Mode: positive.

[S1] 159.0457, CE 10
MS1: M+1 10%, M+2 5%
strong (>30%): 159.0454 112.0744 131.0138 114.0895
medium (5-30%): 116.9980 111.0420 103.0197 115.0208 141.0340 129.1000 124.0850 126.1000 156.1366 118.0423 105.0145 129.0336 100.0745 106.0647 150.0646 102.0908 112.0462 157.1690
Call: Precursor loses H2O to 141.0340, C2H4 to 131.0138, C3H6 to 116.9980, CH4S to 111.0420. It comes off at 1261 s.

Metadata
Sample origin: Homo sapiens
Acquired on: Agilent 6550 QTOF
This injection: method: HILIC positive mode; material: follicular fluid; fertility status: Control; sample source: Follicular fluid
Study: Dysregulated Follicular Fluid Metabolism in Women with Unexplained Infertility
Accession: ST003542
